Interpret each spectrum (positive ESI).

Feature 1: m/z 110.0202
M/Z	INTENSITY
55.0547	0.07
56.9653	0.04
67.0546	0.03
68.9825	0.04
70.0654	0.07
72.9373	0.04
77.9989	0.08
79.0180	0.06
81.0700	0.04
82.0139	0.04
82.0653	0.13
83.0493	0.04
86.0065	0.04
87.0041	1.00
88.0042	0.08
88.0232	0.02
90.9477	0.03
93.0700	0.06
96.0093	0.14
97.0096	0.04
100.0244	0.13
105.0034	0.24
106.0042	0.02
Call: Probably not a sample metabolite as such: magnesium adduct ion, MgC2H4N3O+. Retention 2.4 min.

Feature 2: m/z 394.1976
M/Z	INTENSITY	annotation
70.0654	0.04
84.0809	0.05	C5H10N+
86.0966	0.38	C5H12N+
91.8895	0.04
116.0706	0.05	C5H10NO2+
120.0810	1.00	C8H10N+
121.0842	0.06
132.1022	0.05	C6H14NO2+
136.0761	0.06	C8H10NO+
139.1334	0.03
142.1025	0.04
150.0268	0.04
151.0750	0.04
166.0865	0.14	C9H12NO2+
183.1129	0.08	C9H15N2O2+
191.1183	0.04	C11H15N2O+
201.1240	0.14	C9H17N2O3+ (C10H11NO3 lost)
212.0924	0.03
217.0973	0.10	C12H13N2O2+ (C7H15NO4 lost)
229.1188	0.12	C10H17N2O4+ (C9H11NO2 lost)
233.1301	0.05
235.1078	0.17	C12H15N2O3+ (C7H13NO3 lost)
247.1289	0.09	C10H19N2O5+ (C9H9NO lost)
263.1028	0.13	C13H15N2O4+ (C6H13NO2 lost)
281.1135	0.07	C13H17N2O5+ (C6H11NO lost)
294.9340	0.03
315.8053	0.03
372.3994	0.04
Call: Likely formula C19H27N3O6 ([M+H]+, ion C19H28N3O6+). Retention 2.6 min.
Candidates for C19H27N3O6 [M+H]+, with the chance of each: Phe-Asp-Ile, CCC(C)C(NC(=O)C(CC(=O)O)NC(=O)C(N)Cc1ccccc1)C(=O)O (0.19) | Phe-Asp-Leu, CC(C)CC(NC(=O)C(CC(=O)O)NC(=O)C(N)Cc1ccccc1)C(=O)O (0.13) | not listed (0.68)

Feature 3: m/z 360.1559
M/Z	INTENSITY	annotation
70.0291	1.00	C3H4NO+
70.0655	0.35	C4H8N+
84.0809	0.11	C5H10N+
86.0965	0.47	C5H12N+
116.0708	0.68	C5H10NO2+
120.0811	0.25	C8H10N+
146.0964	0.17	C10H12N+
147.8774	0.07
158.8945	0.07
160.1077	0.07	C6H14N3O2+
170.1178	0.10	C9H16NO2+ (C9H6N2O3 lost)
172.0759	0.24	C11H10NO+ (C7H12N2O4 lost)
173.0795	0.07
189.1024	0.57	C11H13N2O+ (C7H9NO4 lost)
200.1396	0.08
215.1392	0.47
217.0974	0.55	C12H13N2O2+ (C6H9NO3 lost)
217.1333	0.15	C13H17N2O+ (C5H5NO4 lost)
219.1494	0.07	C13H19N2O+ (C5H3NO4 lost)
243.1352	0.08
245.0920	0.56	C13H13N2O3+ (C5H9NO2 lost)
246.0955	0.12
253.1542	0.08
278.0222	0.08
319.8907	0.08
342.0548	0.07
346.0396	0.07
360.1555	0.19	C18H22N3O5+ (precursor)
Call: Best ion formula, uncertain: C18H22N3O5+. Another ion of the same compound would help confirm this. Retention 2.5 min.

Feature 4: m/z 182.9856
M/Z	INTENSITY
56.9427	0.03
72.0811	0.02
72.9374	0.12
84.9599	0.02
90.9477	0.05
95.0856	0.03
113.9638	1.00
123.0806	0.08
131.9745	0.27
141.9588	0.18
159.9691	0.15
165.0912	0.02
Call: Likely inorganic or metal-containing ion. Retention 2.5 min.

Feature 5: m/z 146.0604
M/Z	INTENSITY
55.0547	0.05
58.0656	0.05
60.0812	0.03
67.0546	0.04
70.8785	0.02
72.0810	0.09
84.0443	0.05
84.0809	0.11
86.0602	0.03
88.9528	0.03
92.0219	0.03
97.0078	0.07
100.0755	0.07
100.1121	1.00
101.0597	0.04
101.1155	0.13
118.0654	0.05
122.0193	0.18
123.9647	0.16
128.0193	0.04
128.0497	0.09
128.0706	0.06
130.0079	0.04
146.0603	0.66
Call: Ion formula C9H8NO+; adduct and structure open. This scan alone may not settle the call. Much of the strong signal is not assigned to this ion. Retention 2.4 min.

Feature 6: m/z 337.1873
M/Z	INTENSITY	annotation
50.0673	0.05
72.0812	0.09	C4H10N+
84.0809	0.20	C5H10N+
97.0648	0.08	C6H9O+
101.0599	0.07	C5H9O2+
114.1028	0.16	C5H12N3+
115.0756	0.08	C6H11O2+
115.0867	0.06	C5H11N2O+
116.0709	0.09	C5H10NO2+
120.0810	0.06	C8H10N+
123.0807	0.12	C8H11O+
124.0875	0.06	C6H10N3+
125.8920	0.05
131.1297	0.13	C5H15N4+
139.9317	0.05
147.0442	0.11	C9H7O2+ (C7H18N4O2 lost)
151.0392	0.50	C8H7O3+ (C8H18N4O lost)
153.8449	0.05
175.0392	0.21	C10H7O3+ (C6H18N4O lost)
177.0549	0.14	C10H9O3+ (C6H16N4O lost)
189.1241	0.07	C8H17N2O3+ (C8H8N2O lost)
207.0654	1.00	C11H11O4+ (C5H14N4 lost)
208.0689	0.14
239.2448	0.06
320.1616	0.10	C16H22N3O4+ (NH3 lost)
337.1868	0.69	C16H25N4O4+ (precursor)
Call: [M+H]+ of C16H24N4O4; probably Sinapoylagmatine, COc1cc(C=CC(=O)NCCCCN=C(N)N)cc(OC)c1O or a near isomer. Retention 2.4 min.

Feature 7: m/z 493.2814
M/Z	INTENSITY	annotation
70.0654	0.09	C4H8N+
72.0812	0.06	C4H10N+
84.0809	0.22	C5H10N+
86.0966	0.08	C5H12N+
91.8900	0.12
98.0965	0.46	C6H12N+
100.0757	0.32	C5H10NO+
110.0966	0.06	C7H12N+
112.1123	0.27	C7H14N+
113.0711	0.06	C5H9N2O+
119.0493	0.38	C8H7O+
120.0572	0.24	C8H8O+•
120.0811	0.10	C8H10N+
129.1389	0.15	C7H17N2+
155.1180	0.87	C8H15N2O+
169.1340	0.15	C9H17N2O+
172.8762	0.06
212.1760	0.16	C11H22N3O+
214.1916	0.19	C11H24N3O+
229.2022	0.38	C11H25N4O+
251.0704	0.48	C16H11O3+
252.0731	0.10
253.0863	0.08	C16H13O3+
265.0861	1.00	C17H13O3+
266.0898	0.22
322.1442	0.10	C20H20NO3+ (C8H17N3O lost)
464.2547	0.11	C27H34N3O4+ (CH3N lost)
493.2809	0.73	C28H37N4O4+ (precursor)
Call: Tentatively O=C1C2c3cc(ccc3OC2c2ccc(O)cc2)C2CC(O)=NCCCN1CCCCNCCCN2 or a related isomer (C28H36N4O4, [M+H]+). Retention 2.5 min.
Candidates for C28H36N4O4 [M+H]+, with the chance of each: O=C1C2c3cc(ccc3OC2c2ccc(O)cc2)C2CC(O)=NCCCN1CCCCNCCCN2 (0.35) | O=C1CC2NCCCNCCCCN(CCCN1)C(=O)C=Cc1ccc(O)c(c1)Oc1ccc2cc1 (0.12) | O=C1CC2NCCCNCCCCN(CCCN1)C(=O)C1c3c(cccc32)OC1c1ccc(O)cc1 (0.11) | O=C1CC2NCCCCNCCCN(CCCN1)C(=O)C1c3cc2ccc3OC1c1ccc(O)cc1 (0.06) | not listed (0.36)

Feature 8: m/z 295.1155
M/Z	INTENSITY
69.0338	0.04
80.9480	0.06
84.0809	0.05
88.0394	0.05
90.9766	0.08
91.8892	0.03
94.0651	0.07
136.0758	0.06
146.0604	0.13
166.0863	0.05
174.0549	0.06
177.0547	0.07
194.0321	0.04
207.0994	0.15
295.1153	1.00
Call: By mass alone: 136.0758 C8H10NO+, 94.0651 C6H8N+, 88.0394 C3H6NO2+, 84.0809 C5H10N+, 69.0338 C4H5O+. Retention 2.4 min.

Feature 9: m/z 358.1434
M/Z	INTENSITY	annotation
56.0499	0.03
70.0654	0.22	C4H8N+
84.0444	0.03
84.0809	0.02
86.0965	0.13	C5H12N+
116.0707	1.00	C5H10NO2+
117.0741	0.07
120.0810	0.05	C8H10N+
143.1180	0.03
167.0815	0.28	C8H11N2O2+ (C7H13NO3S lost)
168.0850	0.03
189.1236	0.02
191.1186	0.02
200.1398	0.02
201.1235	0.02
215.0849	0.04
215.1388	0.04
243.0798	0.03
247.1292	0.02
Call: Likely formula C15H23N3O5S ([M+H]+, ion C15H24N3O5S+). Retention 2.4 min.
Candidates, with the chance of each: CSCCC(NC(=O)C1CCC(=O)N1)C(=O)N1CCCC1C(=O)O as [M+H]+ (in silico) (0.21) | Glu-Met-Pro, CSCCC(NC(=O)C(N)CCC(=O)O)C(=O)N1CCCC1C(=O)O as [M+H-H2O]+ (0.05) | not listed (0.74)

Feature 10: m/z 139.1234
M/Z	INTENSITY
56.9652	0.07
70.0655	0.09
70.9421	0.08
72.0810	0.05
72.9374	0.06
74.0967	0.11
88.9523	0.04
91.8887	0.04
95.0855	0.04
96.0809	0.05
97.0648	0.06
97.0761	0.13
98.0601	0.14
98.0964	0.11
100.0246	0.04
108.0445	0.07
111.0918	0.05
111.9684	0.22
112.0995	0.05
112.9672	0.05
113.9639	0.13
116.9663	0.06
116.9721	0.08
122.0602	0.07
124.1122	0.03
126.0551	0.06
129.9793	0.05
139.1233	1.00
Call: Best ion formula, uncertain: C8H15N2+. The call may need more than this one scan. Retention 2.5 min.

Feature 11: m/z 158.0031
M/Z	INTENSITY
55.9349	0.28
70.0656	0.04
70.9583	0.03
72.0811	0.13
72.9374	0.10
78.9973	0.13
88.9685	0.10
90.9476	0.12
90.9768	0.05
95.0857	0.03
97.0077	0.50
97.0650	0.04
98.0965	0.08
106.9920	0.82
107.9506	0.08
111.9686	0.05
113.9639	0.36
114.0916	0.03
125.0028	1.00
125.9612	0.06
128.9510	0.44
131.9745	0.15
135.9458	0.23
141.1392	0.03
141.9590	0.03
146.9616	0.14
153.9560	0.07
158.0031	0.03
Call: Probably not a sample metabolite as such: iron adduct ion, FeC5H10O2+. This scan alone may not settle the call. Retention 2.5 min.

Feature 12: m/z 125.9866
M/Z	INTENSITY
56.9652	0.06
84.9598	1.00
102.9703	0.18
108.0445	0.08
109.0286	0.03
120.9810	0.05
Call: Probably not a sample metabolite as such: calcium adduct ion, CaC3H4NO2+. Retention 2.5 min.

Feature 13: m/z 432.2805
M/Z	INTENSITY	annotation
54.9092	0.02
70.0656	0.03
72.0812	0.02
84.0809	0.03
86.0965	0.05
87.0441	0.06	C4H7O2+
89.0598	1.00	C4H9O2+ (piece *CCOCCO)
90.0631	0.05
133.0862	0.56	C6H13O3+ (piece *CCOCCOCCO)
134.0895	0.05
177.1125	0.10	C8H17O4+ (piece *CCOCCOCCOCCO)
221.1384	0.02
233.2863	0.02
243.0512	0.02
390.8080	0.03
415.2542	0.06	C18H39O10+ (NH3 lost)
416.2557	0.03
Call: [M+NH4]+ of C18H38O10, probably Nonaethylene glycol, OCCOCCOCCOCCOCCOCCOCCOCCOCCO. Retention 2.5 min.
Candidates for C18H38O10 [M+NH4]+, with the chance of each: Nonaethylene glycol, OCCOCCOCCOCCOCCOCCOCCOCCOCCO (0.86) | not listed (0.14)

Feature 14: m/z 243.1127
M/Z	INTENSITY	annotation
50.0725	0.04
70.0655	0.06	C4H8N+ (C10H7NO2 lost)
75.9478	0.04
83.0493	0.07	C5H7O+ (C9H8N2O lost)
86.0965	0.10
91.0543	0.09	C7H7+ (C7H8N2O2 lost)
91.8884	0.09
95.0857	0.08	C7H11+ (C7H4N2O2 lost)
97.0650	0.13	C6H9O+ (C8H6N2O lost)
109.0650	0.05	C7H9O+ (C7H6N2O lost)
111.0443	0.14	C6H7O2+ (C8H8N2 lost)
115.0753	0.06	C6H11O2+ (C8H4N2 lost)
121.1015	0.09
128.0706	0.05	C6H10NO2+ (C8H5N lost)
139.1120	0.05
160.1123	0.35	C11H14N+ (C3HNO2 lost)
161.1154	0.06
167.1068	0.31
169.0860	0.06
170.0967	0.18	C12H12N+ (C2H3NO2 lost)
181.0860	0.07
187.1233	1.00	C12H15N2+ (C2O2 lost)
188.1269	0.12
215.1177	0.74	C13H15N2O+ (CO lost)
216.1214	0.07
225.1129	0.05
243.1130	0.15	C14H15N2O2+ (precursor)
Call: Best ion formula, uncertain: C14H15N2O2+. Retention 2.6 min.

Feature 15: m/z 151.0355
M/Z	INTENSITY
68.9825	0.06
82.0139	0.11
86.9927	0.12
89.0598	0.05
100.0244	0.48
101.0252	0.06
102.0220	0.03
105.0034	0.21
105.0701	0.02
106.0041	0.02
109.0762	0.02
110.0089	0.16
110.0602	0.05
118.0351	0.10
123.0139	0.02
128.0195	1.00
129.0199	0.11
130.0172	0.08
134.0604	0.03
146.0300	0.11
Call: Probably not a sample metabolite as such: magnesium adduct ion, MgC5H7N2O2+. Retention 2.5 min.

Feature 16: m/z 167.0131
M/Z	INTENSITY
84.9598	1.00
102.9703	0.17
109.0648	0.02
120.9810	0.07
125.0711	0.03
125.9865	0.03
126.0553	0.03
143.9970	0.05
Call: Likely inorganic or metal-containing ion. Retention 2.5 min.

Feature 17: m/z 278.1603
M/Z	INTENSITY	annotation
57.0340	0.16	C3H5O+
59.0497	0.03
69.0701	0.13	C5H9+
70.0654	0.03
80.9481	0.07
84.0809	0.03
86.0965	1.00
87.0999	0.03
97.0649	0.53	C6H9O+ (C6H15NO5 lost)
98.0683	0.03
99.0441	0.02
101.0598	0.10	C5H9O2+ (C7H15NO4 lost)
105.0757	0.02
109.0650	0.06	C7H9O+ (C5H15NO5 lost)
115.0755	0.81	C6H11O2+ (C6H13NO4 lost)
116.0788	0.05
120.0810	0.04
123.0807	0.15	C8H11O+ (C4H13NO5 lost)
125.0599	0.08	C7H9O2+ (C5H15NO4 lost)
148.1125	0.03
149.0236	0.06	C8H5O3+ (C4H19NO3 lost)
161.1325	0.02
165.0908	0.02
166.0862	0.05	C9H12NO2+ (C3H12O4 lost)
169.0861	0.03
177.0543	0.03
181.1228	0.04	C11H17O2+ (CH7NO4 lost)
219.0569	0.04
Call: Ion formula C12H24NO6+; adduct and structure open. This scan alone may not settle the call. Retention 2.5 min.

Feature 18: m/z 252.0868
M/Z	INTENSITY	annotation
68.9023	0.06
81.1053	0.06
101.1035	0.07
113.0059	0.05
120.0810	1.00	C8H10N+ phenylalanine immonium
121.0843	0.08
121.1014	0.07	C9H13+ (C3HNO5 lost)
146.0602	0.17	C9H8NO+ (C3H6O4 lost)
188.0710	0.36	C11H10NO2+ (CH2O2 + H2O lost)
206.0813	0.90	C11H12NO3+ (CH2O2 lost)
Call: [M+H]+ of C12H13NO5, probably n-carboxyacetyl-d-phenylalanine, O=C(O)CC(=O)NC(Cc1ccccc1)C(=O)O. Retention 2.6 min.
Candidates for C12H13NO5 [M+H]+, with the chance of each: n-carboxyacetyl-d-phenylalanine, O=C(O)CC(=O)NC(Cc1ccccc1)C(=O)O (0.74) | not listed (0.26)

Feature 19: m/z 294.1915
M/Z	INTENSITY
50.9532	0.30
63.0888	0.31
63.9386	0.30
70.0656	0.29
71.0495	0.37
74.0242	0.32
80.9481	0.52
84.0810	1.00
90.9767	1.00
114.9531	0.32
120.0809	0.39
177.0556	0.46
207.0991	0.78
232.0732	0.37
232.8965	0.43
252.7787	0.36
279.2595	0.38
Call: Best ion formula, uncertain: C13H28NO6+. This scan alone may not settle the call. Much of the strong signal is not assigned to this ion. Retention 2.4 min.

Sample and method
Organism: Mus musculus
Mass spectrometer: Q Exactive
Material: feces
Treatment: mono-colonized with Streptococcus mitis
Dataset: Mono-Colonized GF Reporter Mice
Tags: Germ-free, Mouse
